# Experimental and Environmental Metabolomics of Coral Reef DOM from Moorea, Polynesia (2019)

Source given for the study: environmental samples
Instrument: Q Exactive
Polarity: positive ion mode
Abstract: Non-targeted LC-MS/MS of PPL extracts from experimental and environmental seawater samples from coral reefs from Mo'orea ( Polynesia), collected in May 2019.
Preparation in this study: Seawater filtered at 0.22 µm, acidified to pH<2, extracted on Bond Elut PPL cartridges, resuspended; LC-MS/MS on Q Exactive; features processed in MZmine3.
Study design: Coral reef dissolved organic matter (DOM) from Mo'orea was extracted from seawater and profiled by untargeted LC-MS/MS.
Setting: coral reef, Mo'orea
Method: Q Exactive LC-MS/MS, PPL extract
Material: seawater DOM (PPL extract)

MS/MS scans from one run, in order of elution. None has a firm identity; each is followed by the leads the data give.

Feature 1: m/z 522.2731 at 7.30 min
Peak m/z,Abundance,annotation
85.0286,69,C4H5O2+
85.1013,27,C6H13+
91.0391,43,C3H7O3+
97.0285,42,C5H5O2+
127.0391,28,C6H7O3+
145.0497,30,C6H9O4+
171.0112,36,C7H7O3S+
185.0269,100,C8H9O3S+
199.0425,57,C9H11O3S+
213.0581,45,C10H13O3S+
227.0739,24,C11H15O3S+
255.1052,23,C13H19O3S+
269.1208,27,C14H21O3S+
325.1835,20,C18H29O3S+
Assignment: Likely formula C24H40O9S ([M+NH4]+, ion C24H44NO9S+). A better scan would help confirm this. Estimated probability 0.81.

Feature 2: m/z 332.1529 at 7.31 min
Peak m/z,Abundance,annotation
85.1013,8,C6H13+
131.0855,7,C10H11+
145.1012,9,C11H13+
159.1169,6,C12H15+
171.0110,32,C7H7O3S+
185.0267,100,C8H9O3S+
195.0474,8,
199.0423,37,C9H11O3S+
209.0631,8,
213.0580,30,C10H13O3S+
227.0737,21,C11H15O3S+
241.0893,20,C12H17O3S+ loss of C3H9NO2
255.1049,5,C13H19O3S+ loss of C2H7NO2
297.1520,6,
Assignment: Likely formula C15H22O5S ([M+NH4]+, ion C15H26NO5S+). Estimated probability 0.84.

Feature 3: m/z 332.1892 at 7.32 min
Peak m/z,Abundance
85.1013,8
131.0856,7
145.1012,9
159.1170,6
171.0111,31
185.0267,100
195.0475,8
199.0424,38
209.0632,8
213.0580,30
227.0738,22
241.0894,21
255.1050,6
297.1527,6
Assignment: Ion formula probably C16H30NO4S+. Much of the strong signal is not assigned to this ion.

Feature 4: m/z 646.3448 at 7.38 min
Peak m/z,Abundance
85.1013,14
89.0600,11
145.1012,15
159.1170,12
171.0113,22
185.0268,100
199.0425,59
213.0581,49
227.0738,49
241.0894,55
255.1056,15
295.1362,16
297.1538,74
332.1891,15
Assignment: By mass alone: 159.1170 C12H15+, 145.1012 C11H13+, 89.0600 C4H9O2+, 85.1013 C6H13+. No formula scored well. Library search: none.

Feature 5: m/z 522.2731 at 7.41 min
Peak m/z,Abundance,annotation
85.0285,100,C4H5O2+
85.1013,9,C6H13+
91.0390,62,C3H7O3+
97.0284,59,C5H5O2+
127.0390,42,C6H7O3+
145.0496,46,C6H9O4+
163.0601,17,C6H11O5+
171.0111,12,C7H7O3S+
185.0267,39,C8H9O3S+
199.0423,20,C9H11O3S+
213.0580,16,C10H13O3S+
227.0737,8,C11H15O3S+
269.1207,10,C14H21O3S+
325.1833,11,C18H29O3S+
Assignment: Likely formula C24H40O9S ([M+NH4]+, ion C24H44NO9S+). Estimated probability 0.86.

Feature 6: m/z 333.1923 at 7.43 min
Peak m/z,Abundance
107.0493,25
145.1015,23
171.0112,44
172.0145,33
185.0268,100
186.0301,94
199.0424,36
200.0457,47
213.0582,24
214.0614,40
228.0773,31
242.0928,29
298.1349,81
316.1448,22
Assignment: By mass alone: 145.1015 C11H13+, 107.0493 C7H7O+. No formula scored well. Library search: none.

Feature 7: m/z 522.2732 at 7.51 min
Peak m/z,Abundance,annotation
85.0286,100,C4H5O2+
91.0390,64,C3H7O3+
97.0285,62,C5H5O2+
99.0442,7,C5H7O2+
115.0391,5,C5H7O3+
127.0390,41,C6H7O3+
145.0496,48,C6H9O4+
163.0602,18,C6H11O5+
171.0112,5,C7H7O3S+
185.0268,17,C8H9O3S+
199.0425,8,C9H11O3S+
213.0581,6,C10H13O3S+
325.1835,6,C18H29O3S+
Assignment: Likely formula C24H40O9S ([M+NH4]+, ion C24H44NO9S+). Estimated probability 0.87.

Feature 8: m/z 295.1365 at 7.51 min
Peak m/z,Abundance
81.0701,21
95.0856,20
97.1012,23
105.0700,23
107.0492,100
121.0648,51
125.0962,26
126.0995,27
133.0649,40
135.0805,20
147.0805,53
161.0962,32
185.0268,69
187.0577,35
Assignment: Formula candidates: C16H23O3S+ (90% of fragment height). If C16H23O3S+: main product ions: 185.0268 C8H9O3S+, 161.0962 C11H13O+, 147.0805 C10H11O+, 135.0805 C9H11O+, 133.0649 C9H9O+, 125.0962 C8H13O+, 121.0648 C8H9O+, 107.0492 C7H7O+, 105.0700 C8H9+, 97.1012 C7H13+, 95.0856 C7H11+, 81.0701 C6H9+. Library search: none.

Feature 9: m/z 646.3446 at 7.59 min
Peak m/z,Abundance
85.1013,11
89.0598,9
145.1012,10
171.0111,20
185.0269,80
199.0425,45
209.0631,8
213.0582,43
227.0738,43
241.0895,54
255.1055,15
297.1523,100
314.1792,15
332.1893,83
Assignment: By mass alone: 145.1012 C11H13+, 89.0598 C4H9O2+, 85.1013 C6H13+. No formula scored well. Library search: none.

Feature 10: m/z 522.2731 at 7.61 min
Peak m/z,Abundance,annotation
85.0285,100,C4H5O2+
91.0390,63,C3H7O3+
97.0285,62,C5H5O2+
99.0441,8,C5H7O2+
115.0391,5,C5H7O3+
127.0390,43,C6H7O3+
145.0496,51,C6H9O4+
163.0602,20,C6H11O5+
185.0268,9,C8H9O3S+
Assignment: Likely formula C24H40O9S ([M+NH4]+, ion C24H44NO9S+). Estimated probability 0.87.

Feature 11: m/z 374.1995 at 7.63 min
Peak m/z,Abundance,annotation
81.0701,8,C6H9+
85.0286,100,C4H5O2+
95.0856,8,C7H11+
97.1013,5,C7H13+
109.1012,5,C8H13+
121.1012,5,C9H13+
177.1639,9,C13H21+
185.0269,7,C8H9O3S+
195.1745,10,C13H23O+
279.1410,12,C16H23O2S+ loss of C2H9NO3
297.2061,18,C17H29O4+ loss of CH3NOS
321.1504,8,
339.1621,17,C18H27O4S+ loss of H2O + NH3
357.1731,6,C18H29O5S+ loss of NH3
Assignment: Likely formula C18H28O5S ([M+NH4]+, ion C18H32NO5S+). Estimated probability 0.87.

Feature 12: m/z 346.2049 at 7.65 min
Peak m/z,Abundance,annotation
85.1014,16,C6H13+
131.0857,8,C10H11+
145.1012,11,C11H13+
151.0214,8,C8H7OS+
159.1170,13,C12H15+
171.0112,38,C7H7O3S+
185.0268,100,C8H9O3S+
199.0425,52,
209.0634,9,
213.0582,27,
223.0789,8,
227.0738,20,
241.0895,28,
255.1051,21,
Assignment: Ion formula probably C17H32NO4S+. Estimated probability 0.75.

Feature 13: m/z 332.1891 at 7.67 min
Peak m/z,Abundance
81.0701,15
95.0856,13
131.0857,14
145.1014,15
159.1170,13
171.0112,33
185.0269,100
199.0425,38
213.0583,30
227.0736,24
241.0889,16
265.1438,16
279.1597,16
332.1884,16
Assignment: Ion formula probably C16H30NO4S+. This ion alone may not settle the call. Much of the strong signal is not assigned to this ion.

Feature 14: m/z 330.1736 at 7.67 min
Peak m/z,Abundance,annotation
91.0543,15,C7H7+
95.0856,9,C7H11+
105.0701,10,C8H9+
107.0493,15,C7H7O+
129.0700,14,C10H9+
133.0650,9,C9H9O+
147.0805,35,C10H11O+
157.1013,8,C12H13+
161.0963,10,C11H13O+
179.0704,11,C10H11O3+
185.0270,16,C8H9O3S+
235.1329,10,C14H19O3+ loss of C2H9NOS
295.1366,19,C16H23O3S+ loss of H2O + NH3
313.1465,100,C16H25O4S+ loss of NH3
Assignment: Likely formula C16H24O4S ([M+NH4]+, ion C16H28NO4S+). Estimated probability 0.73.

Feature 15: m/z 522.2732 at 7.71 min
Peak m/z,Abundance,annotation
85.0286,100,C4H5O2+
91.0391,67,C3H7O3+
97.0285,68,C5H5O2+
99.0441,11,C5H7O2+
115.0391,5,C5H7O3+
127.0391,42,C6H7O3+
145.0497,45,C6H9O4+
163.0604,16,C6H11O5+
171.0111,5,C7H7O3S+
185.0269,14,C8H9O3S+
199.0424,7,C9H11O3S+
213.0582,4,C10H13O3S+
325.1826,6,C18H29O3S+
Assignment: Likely formula C24H40O9S ([M+NH4]+, ion C24H44NO9S+). Estimated probability 0.88.

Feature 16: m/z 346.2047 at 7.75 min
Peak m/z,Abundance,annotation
85.1012,14,C6H13+
131.0855,8,C10H11+
145.1011,8,C11H13+
151.0212,6,C8H7OS+
159.1169,7,C12H15+
171.0110,47,C7H7O3S+
185.0267,100,C8H9O3S+
195.0474,9,
199.0423,51,
209.0631,8,
213.0579,32,
227.0736,18,
241.0893,17,
255.1049,15,
Assignment: Ion formula probably C17H32NO4S+. Estimated probability 0.75.

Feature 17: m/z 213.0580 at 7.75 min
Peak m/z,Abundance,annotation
91.0543,9,C7H7+
93.0700,6,C7H9+
107.0492,11,C7H7O+
117.0699,12,C9H9+ loss of CH4O3S
130.0778,10,C10H10+•
131.0856,20,C10H11+ loss of H2O3S
132.0934,10,C10H12+•
149.0421,11,C9H9S+ loss of CH2O2 + H2O
149.0962,13,C10H13O+ loss of O2S
151.0214,11,C8H7OS+ loss of C2H6O2
171.0112,100,C7H7O3S+ loss of C3H6
172.0144,14,
195.0476,10,C10H11O2S+ loss of H2O
213.0579,12,C10H13O3S+ precursor
Assignment: Ion formula probably C10H13O3S+. Estimated probability 0.79.

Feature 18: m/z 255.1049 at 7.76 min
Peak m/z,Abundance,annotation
95.0855,16,C7H11+
104.0621,17,C8H8+•
107.0856,17,C8H11+
109.1012,20,C8H13+
117.0699,15,C9H9+
131.0856,23,C10H11+
167.0162,22,C8H7O2S+ loss of C5H12O
171.0112,66,C7H7O3S+ loss of C6H12
173.1327,16,C13H17+ loss of H2O3S
185.0268,100,C8H9O3S+ loss of C5H10
191.1430,19,C13H19O+ loss of O2S
199.0424,23,C9H11O3S+ loss of C4H8
219.1383,19,
237.1483,18,
Assignment: Likely formula C13H18O3S ([M+H]+, ion C13H19O3S+). Estimated probability 0.78.

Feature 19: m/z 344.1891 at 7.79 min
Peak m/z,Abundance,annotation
107.0492,27,C7H7O+
111.1169,6,C8H15+
121.0648,22,C8H9O+
133.0648,6,C9H9O+
147.0805,14,C10H11O+
150.0675,10,
161.0962,8,C11H13O+
171.0111,6,C7H7O3S+
185.0268,35,C8H9O3S+
199.0423,16,C9H11O3S+
239.0736,5,
276.9723,5,
309.1506,100,
327.1622,45,C17H27O4S+ loss of NH3
Assignment: Likely formula C17H26O4S ([M+NH4]+, ion C17H30NO4S+). Estimated probability 0.88.

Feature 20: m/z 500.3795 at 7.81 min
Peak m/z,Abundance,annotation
99.0805,5,C6H11O+
101.0963,4,C6H13O+
115.0755,13,C6H11O2+
117.0911,100,C6H13O2+
175.1331,44,C9H19O3+
233.1749,16,C12H25O4+
483.3535,7,C24H51O9+ loss of NH3
Assignment: [M+NH4]+ of C24H50O9, probably PPG (8), CC(O)COC(C)COC(C)COC(C)COC(C)COC(C)COC(C)COC(C)CO. Estimated probability 0.75.
Structure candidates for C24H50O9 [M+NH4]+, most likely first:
PPG (8), CC(O)COC(C)COC(C)COC(C)COC(C)COC(C)COC(C)COC(C)CO: 75%
OCCCOCCCOCCCOCCCOCCCOCCCOCCCOCCCO: 5%
CC(O)COC(C)COC(C)COC(C)COCC(C)OCC(C)OCC(C)OCC(C)O: 4%
not listed: 16%

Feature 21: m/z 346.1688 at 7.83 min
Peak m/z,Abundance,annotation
85.1013,11,C6H13+
131.0855,7,C10H11+
145.1012,7,C11H13+
151.0213,5,C8H7OS+
159.1170,6,C12H15+
171.0111,34,C7H7O3S+
185.0267,100,C8H9O3S+
195.0475,7,
199.0423,40,C9H11O3S+
209.0632,6,
213.0580,26,C10H13O3S+
227.0737,15,C11H15O3S+
241.0893,14,C12H17O3S+
255.1050,13,C13H19O3S+ loss of C3H9NO2
Assignment: Likely formula C16H24O5S ([M+NH4]+, ion C16H28NO5S+). Estimated probability 0.72.

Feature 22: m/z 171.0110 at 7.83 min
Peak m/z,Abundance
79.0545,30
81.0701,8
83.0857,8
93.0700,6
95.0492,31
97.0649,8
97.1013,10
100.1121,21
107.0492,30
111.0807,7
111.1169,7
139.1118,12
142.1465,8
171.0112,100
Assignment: Ion formula probably C7H7O3S+.

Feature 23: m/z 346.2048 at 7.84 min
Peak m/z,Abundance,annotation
85.1013,11,C6H13+
131.0855,7,C10H11+
145.1012,7,C11H13+
151.0212,5,C8H7OS+
159.1169,5,C12H15+
171.0110,33,C7H7O3S+
185.0267,100,C8H9O3S+
195.0474,7,
199.0423,39,
209.0631,6,
213.0579,27,
227.0736,15,
241.0893,13,
255.1050,13,
Assignment: Ion formula probably C17H32NO4S+. Estimated probability 0.75.

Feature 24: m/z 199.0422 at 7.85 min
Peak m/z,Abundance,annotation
93.0699,8,C7H9+
97.1012,8,
107.0492,8,C7H7O+ loss of C2H4O2S
107.0856,16,C8H11+ loss of CO3S
115.0543,8,C9H7+ loss of H4O3S
117.0699,32,C9H9+ loss of H2O3S
118.0777,87,C9H10+•
121.1012,19,
125.0026,7,
135.0805,8,C9H11O+ loss of O2S
139.1118,8,
171.0111,100,C7H7O3S+ loss of C2H4
181.0318,6,C9H9O2S+ loss of H2O
199.0423,25,C9H11O3S+ precursor
Assignment: Ion formula probably C9H11O3S+. May be an in-source fragment. Estimated probability 0.80.

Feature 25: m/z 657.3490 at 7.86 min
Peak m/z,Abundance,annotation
85.1014,12,C6H13+
89.0598,7,
131.0857,7,C10H11+
145.1013,8,C11H13+
171.0112,31,C7H7O3S+
185.0268,100,C8H9O3S+
199.0425,40,C9H11O3S+
209.0632,7,C11H13O2S+
213.0582,31,C10H13O3S+
227.0738,19,C11H15O3S+
241.0895,22,C12H17O3S+
255.1052,22,C13H19O3S+
269.1209,8,C14H21O3S+
311.1679,11,C17H27O3S+
Assignment: Ion formula probably C34H57O8S2+. This ion alone may not settle the call. Estimated probability 0.68.

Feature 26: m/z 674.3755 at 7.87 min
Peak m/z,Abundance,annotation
85.1014,19,C6H13+
145.1013,8,C11H13+
159.1171,8,C12H15+
171.0112,26,C7H7O3S+
185.0269,100,C8H9O3S+
195.0477,8,C10H11O2S+
199.0424,53,C9H11O3S+
209.0633,8,C11H13O2S+
213.0581,38,C10H13O3S+
227.0739,27,C11H15O3S+
241.0895,33,C12H17O3S+
255.1052,40,C13H19O3S+
269.1209,14,C14H21O3S+
311.1678,60,C17H27O3S+
Assignment: Ion formula probably C34H60NO8S2+. This ion alone may not settle the call. Estimated probability 0.74.

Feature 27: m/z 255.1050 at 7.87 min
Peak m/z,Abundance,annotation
81.0701,21,C6H9+
95.0856,18,C7H11+
104.0621,19,C8H8+•
123.1169,18,C9H15+
131.0856,22,C10H11+
167.0163,20,C8H7O2S+ loss of C5H12O
171.0112,62,C7H7O3S+ loss of C6H12
173.1327,18,C13H17+ loss of H2O3S
185.0268,100,C8H9O3S+ loss of C5H10
191.1431,27,C13H19O+ loss of O2S
199.0424,22,C9H11O3S+ loss of C4H8
209.1535,18,
219.1383,19,
237.1486,25,
Assignment: Likely formula C13H18O3S ([M+H]+, ion C13H19O3S+). Estimated probability 0.78.

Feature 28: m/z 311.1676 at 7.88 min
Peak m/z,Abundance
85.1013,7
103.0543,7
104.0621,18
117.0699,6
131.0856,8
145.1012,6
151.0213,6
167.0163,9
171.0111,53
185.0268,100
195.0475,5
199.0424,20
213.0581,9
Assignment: Formula candidates: C17H27O3S+ (100% of fragment height). If C17H27O3S+: assigned ions: 213.0581 C10H13O3S+, 199.0424 C9H11O3S+, 195.0475 C10H11O2S+, 185.0268 C8H9O3S+, 171.0111 C7H7O3S+, 167.0163 C8H7O2S+, 151.0213 C8H7OS+, 145.1012 C11H13+, 131.0856 C10H11+, 117.0699 C9H9+, 103.0543 C8H7+, 85.1013 C6H13+. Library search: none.

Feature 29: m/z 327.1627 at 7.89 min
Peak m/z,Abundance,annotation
81.0701,19,C6H9+
107.0492,36,C7H7O+
109.1012,15,C8H13+
111.1169,16,C8H15+
121.0649,32,C8H9O+
147.0805,33,C10H11O+
161.0962,22,C11H13O+
167.1432,18,C11H19O+
185.0269,100,C8H9O3S+
199.0424,18,C9H11O3S+
225.0582,20,C11H13O3S+
291.1399,17,
309.1510,45,
327.1628,17,C17H27O4S+ precursor
Assignment: Ion formula probably C17H27O4S+. Estimated probability 0.76.
